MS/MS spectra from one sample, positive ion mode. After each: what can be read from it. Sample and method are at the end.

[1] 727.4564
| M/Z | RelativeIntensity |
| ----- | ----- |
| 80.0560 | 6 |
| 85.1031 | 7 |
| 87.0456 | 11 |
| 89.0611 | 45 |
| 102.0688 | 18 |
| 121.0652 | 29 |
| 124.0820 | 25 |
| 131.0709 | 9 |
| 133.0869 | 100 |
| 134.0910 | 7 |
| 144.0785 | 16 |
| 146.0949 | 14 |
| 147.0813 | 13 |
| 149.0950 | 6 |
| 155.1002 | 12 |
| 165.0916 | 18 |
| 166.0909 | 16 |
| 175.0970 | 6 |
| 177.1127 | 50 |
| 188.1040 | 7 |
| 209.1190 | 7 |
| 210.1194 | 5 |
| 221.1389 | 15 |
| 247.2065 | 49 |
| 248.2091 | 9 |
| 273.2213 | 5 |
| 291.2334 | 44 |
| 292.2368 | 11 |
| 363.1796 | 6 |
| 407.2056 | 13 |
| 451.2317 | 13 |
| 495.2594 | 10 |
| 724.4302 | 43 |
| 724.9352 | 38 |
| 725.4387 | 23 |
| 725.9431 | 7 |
Low-mass fragments fit 89.0611 C4H9O2+, 87.0456 C4H7O2+, 85.1031 C6H13+. No formula scored well. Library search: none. RT = 416 s

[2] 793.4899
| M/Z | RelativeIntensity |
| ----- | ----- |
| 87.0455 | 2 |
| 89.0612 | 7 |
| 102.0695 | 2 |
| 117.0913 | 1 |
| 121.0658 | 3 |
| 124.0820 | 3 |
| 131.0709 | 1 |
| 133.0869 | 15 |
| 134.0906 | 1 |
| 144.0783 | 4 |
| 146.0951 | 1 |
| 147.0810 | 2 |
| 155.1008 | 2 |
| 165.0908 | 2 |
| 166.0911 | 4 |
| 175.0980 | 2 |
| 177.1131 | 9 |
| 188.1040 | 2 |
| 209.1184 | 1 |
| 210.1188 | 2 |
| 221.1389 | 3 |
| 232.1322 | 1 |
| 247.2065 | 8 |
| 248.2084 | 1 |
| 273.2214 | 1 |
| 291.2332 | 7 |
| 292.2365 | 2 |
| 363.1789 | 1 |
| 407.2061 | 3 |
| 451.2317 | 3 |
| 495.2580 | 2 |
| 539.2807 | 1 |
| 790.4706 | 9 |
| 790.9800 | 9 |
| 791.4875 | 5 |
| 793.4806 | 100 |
Low-mass fragments fit 89.0612 C4H9O2+, 87.0455 C4H7O2+. No formula scored well. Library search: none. RT = 416 s

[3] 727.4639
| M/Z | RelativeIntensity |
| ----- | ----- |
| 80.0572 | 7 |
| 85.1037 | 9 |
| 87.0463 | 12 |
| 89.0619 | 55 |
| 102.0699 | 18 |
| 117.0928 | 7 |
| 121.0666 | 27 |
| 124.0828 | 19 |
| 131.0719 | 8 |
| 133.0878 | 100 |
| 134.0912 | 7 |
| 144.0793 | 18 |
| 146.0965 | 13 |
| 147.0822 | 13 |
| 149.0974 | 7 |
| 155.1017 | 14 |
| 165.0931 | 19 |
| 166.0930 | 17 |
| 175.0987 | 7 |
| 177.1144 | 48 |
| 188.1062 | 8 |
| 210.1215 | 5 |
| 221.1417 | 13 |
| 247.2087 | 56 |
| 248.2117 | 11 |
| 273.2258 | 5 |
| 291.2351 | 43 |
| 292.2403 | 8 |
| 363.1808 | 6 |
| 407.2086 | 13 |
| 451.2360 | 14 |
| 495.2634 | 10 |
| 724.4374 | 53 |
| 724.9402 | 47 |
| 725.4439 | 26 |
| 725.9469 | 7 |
Low-mass fragments fit 89.0619 C4H9O2+, 87.0463 C4H7O2+. No formula scored well. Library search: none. RT = 417 s

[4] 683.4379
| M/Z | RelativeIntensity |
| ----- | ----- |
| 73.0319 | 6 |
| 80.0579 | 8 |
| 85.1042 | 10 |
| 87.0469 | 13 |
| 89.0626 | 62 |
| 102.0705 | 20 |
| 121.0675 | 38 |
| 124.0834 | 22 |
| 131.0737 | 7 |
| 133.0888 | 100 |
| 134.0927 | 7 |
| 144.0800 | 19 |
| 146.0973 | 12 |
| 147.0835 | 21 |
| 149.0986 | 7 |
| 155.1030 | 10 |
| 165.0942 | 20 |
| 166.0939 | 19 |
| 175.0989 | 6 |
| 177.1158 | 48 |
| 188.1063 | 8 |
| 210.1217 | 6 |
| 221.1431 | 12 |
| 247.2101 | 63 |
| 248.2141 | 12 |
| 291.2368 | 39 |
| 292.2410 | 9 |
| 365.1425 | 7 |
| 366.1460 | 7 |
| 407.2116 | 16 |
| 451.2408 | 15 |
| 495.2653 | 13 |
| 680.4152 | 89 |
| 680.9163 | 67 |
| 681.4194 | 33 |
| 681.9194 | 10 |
Best ion formula, uncertain: C35H64NaO11+. This scan alone may not settle the call. RT = 419 s

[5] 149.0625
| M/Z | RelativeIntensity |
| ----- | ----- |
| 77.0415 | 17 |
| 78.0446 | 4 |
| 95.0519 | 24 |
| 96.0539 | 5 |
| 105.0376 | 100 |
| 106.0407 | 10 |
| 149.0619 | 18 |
Candidate ion formulas, none certain: C6H13O2S+ 0.23. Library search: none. RT = 422 s

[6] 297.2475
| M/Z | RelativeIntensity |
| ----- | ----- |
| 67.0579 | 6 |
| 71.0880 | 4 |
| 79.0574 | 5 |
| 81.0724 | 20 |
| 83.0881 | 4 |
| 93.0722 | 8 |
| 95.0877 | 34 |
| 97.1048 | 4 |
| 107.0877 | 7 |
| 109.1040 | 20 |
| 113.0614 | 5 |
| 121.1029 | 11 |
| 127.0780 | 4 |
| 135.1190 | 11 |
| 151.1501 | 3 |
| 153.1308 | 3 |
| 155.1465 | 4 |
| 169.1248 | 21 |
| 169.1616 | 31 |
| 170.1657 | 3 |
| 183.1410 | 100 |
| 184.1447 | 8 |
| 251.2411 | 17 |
Neutral losses: CH2O2 to 251.2411. Low-mass fragments fit 169.1248 C10H17O2+, 135.1190 C10H15+, 121.1029 C9H13+, 107.0877 C8H11+, 95.0877 C7H11+, 93.0722 C7H9+. No formula scored well. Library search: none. RT = 425 s

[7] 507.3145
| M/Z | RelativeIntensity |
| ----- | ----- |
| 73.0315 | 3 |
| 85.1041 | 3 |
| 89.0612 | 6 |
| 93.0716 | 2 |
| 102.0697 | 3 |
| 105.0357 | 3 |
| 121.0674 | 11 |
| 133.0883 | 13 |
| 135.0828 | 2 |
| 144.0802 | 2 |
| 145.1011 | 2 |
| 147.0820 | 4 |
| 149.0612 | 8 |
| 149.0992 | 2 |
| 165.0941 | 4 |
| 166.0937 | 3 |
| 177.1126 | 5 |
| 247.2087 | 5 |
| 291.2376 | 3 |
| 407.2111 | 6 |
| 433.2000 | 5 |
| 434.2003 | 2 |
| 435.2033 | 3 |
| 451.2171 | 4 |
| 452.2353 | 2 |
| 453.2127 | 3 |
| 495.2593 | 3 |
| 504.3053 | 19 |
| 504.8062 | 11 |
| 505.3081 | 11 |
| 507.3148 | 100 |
Low-mass fragments fit 93.0716 C7H9+, 89.0612 C4H9O2+. No formula scored well. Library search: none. RT = 425 s

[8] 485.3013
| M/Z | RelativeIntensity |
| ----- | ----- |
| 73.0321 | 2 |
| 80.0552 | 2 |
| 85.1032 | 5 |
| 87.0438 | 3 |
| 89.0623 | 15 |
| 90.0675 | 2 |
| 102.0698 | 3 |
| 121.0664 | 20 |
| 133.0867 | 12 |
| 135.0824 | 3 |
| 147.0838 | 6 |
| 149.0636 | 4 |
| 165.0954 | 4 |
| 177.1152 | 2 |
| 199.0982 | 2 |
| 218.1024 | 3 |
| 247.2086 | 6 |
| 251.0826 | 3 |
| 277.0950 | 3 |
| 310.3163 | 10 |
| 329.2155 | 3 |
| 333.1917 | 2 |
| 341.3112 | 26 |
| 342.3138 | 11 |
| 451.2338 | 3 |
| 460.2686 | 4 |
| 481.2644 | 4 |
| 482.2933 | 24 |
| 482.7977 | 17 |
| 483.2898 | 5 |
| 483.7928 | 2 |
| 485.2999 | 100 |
Low-mass fragments fit 87.0438 C4H7O2+, 85.1032 C6H13+. No formula scored well. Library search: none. RT = 426 s

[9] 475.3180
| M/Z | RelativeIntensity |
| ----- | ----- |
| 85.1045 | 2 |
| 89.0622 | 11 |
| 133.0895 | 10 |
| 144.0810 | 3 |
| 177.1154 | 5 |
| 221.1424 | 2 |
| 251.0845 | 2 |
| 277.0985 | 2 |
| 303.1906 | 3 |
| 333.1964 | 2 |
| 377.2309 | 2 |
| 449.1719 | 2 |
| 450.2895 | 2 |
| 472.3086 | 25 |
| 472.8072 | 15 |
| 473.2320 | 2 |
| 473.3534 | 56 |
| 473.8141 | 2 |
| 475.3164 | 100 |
Best ion formula, uncertain: C27H43N2O5+. This spectrum alone may not be enough to confirm it. RT = 435 s

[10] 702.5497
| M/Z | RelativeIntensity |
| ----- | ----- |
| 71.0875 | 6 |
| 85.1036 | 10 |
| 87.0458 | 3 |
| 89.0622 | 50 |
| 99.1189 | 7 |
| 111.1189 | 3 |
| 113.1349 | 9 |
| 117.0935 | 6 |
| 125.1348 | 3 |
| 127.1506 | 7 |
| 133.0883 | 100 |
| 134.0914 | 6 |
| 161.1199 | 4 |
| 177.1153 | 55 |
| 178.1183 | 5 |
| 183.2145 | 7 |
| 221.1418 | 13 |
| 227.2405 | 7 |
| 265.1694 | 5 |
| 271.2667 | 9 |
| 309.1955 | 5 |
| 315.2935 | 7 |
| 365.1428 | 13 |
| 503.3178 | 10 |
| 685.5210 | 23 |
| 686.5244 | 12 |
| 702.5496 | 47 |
Neutral losses: NH3 to 685.5210. Low-mass fragments fit 113.1349 C8H17+, 99.1189 C7H15+, 71.0875 C5H11+. No formula scored well. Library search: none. RT = 438 s

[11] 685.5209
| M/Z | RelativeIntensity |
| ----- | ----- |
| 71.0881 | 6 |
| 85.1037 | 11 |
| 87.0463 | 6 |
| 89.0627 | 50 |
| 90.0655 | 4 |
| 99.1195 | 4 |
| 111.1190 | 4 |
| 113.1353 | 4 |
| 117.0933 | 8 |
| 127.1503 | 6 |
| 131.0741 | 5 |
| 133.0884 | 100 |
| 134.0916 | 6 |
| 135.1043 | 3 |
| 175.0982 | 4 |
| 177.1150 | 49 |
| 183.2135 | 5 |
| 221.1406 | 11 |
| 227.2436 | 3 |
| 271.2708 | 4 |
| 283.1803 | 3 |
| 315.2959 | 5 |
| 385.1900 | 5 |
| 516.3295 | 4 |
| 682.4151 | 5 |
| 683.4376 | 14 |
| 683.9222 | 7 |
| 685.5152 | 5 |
Low-mass fragments fit 127.1503 C9H19+, 117.0933 C6H13O2+, 87.0463 C4H7O2+. No formula scored well. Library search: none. RT = 439 s

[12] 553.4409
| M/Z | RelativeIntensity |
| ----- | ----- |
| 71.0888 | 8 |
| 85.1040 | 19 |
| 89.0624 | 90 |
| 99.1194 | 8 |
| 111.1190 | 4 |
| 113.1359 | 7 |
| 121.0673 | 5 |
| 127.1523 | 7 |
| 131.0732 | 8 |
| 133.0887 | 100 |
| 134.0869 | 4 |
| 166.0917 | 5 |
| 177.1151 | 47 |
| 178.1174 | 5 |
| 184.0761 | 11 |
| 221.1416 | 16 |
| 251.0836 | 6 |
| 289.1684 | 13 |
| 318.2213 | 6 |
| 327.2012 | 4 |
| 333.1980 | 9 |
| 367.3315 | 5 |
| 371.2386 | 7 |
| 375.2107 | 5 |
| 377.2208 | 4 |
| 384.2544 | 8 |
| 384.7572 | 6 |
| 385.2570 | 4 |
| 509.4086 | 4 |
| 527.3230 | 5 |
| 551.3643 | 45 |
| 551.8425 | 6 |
Best ion formula, uncertain: C28H61N2O8+. Another ion of the same compound would help confirm this. RT = 439 s.
Peak formulas, by exact mass: 111.1190 C8H15+; 184.0761 C12H10NO+; 327.2012 C14H31O8+; 371.2386 C15H35N2O8+; 385.2570 C16H37N2O8+; 509.4086 C27H57O8+

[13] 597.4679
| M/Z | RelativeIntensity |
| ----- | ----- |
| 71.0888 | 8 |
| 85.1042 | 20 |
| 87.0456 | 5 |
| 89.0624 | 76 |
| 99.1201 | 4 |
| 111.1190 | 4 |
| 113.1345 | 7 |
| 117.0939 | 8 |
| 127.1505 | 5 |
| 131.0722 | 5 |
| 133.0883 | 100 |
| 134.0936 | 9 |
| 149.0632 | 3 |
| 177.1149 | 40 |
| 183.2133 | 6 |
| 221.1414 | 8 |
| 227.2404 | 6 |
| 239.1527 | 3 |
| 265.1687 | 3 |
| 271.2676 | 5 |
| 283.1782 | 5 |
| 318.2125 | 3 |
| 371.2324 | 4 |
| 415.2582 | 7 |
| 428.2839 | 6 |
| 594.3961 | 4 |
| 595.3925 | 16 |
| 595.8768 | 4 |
Low-mass fragments fit 127.1505 C9H19+, 113.1345 C8H17+. No formula scored well. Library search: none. RT = 440 s

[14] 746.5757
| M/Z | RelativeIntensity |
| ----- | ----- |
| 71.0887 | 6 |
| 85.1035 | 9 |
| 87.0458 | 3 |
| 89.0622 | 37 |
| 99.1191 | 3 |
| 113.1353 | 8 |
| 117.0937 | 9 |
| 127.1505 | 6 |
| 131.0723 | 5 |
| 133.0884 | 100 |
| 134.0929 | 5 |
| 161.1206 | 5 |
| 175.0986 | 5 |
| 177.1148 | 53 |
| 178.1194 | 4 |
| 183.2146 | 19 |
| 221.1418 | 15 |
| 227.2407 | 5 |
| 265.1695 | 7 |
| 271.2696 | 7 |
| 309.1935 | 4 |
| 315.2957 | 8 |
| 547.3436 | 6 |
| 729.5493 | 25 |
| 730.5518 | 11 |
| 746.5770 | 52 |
Neutral losses: NH3 to 729.5493. Low-mass fragments fit 127.1505 C9H19+. No formula scored well. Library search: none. RT = 441 s

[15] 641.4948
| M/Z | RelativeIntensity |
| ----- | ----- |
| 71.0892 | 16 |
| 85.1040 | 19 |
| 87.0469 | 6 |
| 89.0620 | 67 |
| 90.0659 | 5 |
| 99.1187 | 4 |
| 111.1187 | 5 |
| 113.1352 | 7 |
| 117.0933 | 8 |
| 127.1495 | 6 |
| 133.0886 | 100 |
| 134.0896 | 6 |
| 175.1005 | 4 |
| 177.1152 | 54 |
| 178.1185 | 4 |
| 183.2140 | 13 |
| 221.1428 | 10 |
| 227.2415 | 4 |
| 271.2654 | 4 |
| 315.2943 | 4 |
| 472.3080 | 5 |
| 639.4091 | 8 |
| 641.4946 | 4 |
Low-mass fragments fit 127.1495 C9H19+, 117.0933 C6H13O2+. No formula scored well. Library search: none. RT = 441 s

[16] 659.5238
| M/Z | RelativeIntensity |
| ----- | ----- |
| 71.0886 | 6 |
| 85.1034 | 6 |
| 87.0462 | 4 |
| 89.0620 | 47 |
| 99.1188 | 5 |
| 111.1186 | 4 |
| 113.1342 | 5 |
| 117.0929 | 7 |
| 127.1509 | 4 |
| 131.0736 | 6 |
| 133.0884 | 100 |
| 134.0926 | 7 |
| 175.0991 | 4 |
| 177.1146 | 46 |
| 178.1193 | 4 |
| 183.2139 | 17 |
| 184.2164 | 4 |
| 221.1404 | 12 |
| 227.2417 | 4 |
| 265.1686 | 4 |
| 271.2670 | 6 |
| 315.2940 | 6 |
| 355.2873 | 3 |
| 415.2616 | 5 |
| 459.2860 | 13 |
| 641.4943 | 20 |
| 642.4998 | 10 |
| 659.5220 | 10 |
Low-mass fragments fit 99.1188 C7H15+, 85.1034 C6H13+. No formula scored well. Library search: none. RT = 456 s

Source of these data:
Source: Homo sapiens
MS platform: maXis
Preparation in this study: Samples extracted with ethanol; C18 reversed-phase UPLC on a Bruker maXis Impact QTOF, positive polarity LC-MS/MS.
Sample: material: feces; clinical group: healthy late preterm infant; method: C18 RP-UPLC maXis Impact positive mode
MassIVE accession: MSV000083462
